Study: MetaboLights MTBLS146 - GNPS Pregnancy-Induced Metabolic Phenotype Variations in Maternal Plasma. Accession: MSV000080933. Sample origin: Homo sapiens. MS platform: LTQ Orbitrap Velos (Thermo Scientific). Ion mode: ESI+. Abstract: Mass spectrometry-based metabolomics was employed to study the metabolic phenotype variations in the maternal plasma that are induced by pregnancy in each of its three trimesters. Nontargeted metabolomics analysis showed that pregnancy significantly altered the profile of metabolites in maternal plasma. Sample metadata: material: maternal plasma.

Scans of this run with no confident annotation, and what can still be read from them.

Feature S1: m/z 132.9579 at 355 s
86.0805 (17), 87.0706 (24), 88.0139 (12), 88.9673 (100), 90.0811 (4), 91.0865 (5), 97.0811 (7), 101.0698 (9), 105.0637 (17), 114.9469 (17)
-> Reads as inorganic or metal-containing ion. A better scan would help confirm this.

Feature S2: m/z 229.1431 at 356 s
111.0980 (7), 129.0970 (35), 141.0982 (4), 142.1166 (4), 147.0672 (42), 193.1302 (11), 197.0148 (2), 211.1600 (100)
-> Composition C12H21O4+; not identified further. A better scan would help confirm this. Some main peaks are unassigned, so the spectrum may be mixed.

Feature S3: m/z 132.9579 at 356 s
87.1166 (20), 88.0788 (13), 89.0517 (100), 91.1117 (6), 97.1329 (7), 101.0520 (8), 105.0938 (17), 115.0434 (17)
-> Reads as inorganic or metal-containing ion. A better scan would help confirm this.

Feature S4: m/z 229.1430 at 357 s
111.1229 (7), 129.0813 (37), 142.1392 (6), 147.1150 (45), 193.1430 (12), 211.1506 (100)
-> Composition C12H21O4+; not identified further. A better scan would help confirm this. Some main peaks are unassigned, so the spectrum may be mixed.

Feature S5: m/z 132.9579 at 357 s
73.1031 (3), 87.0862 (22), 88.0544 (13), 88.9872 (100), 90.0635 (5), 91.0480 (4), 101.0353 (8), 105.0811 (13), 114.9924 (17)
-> Reads as inorganic or metal-containing ion. A better scan would help confirm this.

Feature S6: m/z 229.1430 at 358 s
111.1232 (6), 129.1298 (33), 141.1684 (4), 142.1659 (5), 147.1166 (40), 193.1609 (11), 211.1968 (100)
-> Tentative composition C12H21O4+. A better scan would help confirm this. Some main peaks are unassigned, so the spectrum may be mixed.

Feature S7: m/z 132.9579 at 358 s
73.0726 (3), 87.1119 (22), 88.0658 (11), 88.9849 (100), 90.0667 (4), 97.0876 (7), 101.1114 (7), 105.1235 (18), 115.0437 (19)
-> Reads as inorganic or metal-containing ion. A better scan would help confirm this.

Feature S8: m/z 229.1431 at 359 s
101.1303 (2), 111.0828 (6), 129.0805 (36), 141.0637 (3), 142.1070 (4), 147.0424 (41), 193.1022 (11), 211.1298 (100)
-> Tentative composition C12H21O4+. A better scan would help confirm this.

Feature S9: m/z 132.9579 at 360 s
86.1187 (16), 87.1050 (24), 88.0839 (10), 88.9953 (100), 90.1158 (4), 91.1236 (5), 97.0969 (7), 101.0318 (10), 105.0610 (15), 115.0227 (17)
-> Reads as inorganic or metal-containing ion. A better scan would help confirm this.

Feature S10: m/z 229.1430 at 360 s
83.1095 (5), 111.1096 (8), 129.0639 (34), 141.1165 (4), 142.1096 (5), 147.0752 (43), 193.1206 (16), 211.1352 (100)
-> C12H21O4+; most likely C12H20O4 as [M+H]+. No structure assigned.

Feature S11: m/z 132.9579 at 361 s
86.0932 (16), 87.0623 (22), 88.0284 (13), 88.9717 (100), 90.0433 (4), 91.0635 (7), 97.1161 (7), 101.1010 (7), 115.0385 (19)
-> Reads as inorganic or metal-containing ion. A better scan would help confirm this.

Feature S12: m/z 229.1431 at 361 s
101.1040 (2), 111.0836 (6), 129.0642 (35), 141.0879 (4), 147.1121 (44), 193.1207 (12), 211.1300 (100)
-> Tentative composition C12H21O4+.

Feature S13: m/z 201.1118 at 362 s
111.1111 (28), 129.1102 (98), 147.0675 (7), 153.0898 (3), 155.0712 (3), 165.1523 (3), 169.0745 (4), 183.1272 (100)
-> Tentative composition C10H17O4+. A better scan would help confirm this. Some main peaks are unassigned, so the spectrum may be mixed.

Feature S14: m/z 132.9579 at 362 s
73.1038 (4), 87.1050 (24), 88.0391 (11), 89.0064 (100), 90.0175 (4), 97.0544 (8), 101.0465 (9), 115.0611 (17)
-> Reads as inorganic or metal-containing ion. A better scan would help confirm this.

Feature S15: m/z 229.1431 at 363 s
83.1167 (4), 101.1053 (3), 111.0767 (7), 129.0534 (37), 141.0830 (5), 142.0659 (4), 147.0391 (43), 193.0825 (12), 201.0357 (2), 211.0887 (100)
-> Tentative composition C12H21O4+. A better scan would help confirm this. Some main peaks are unassigned, so the spectrum may be mixed.
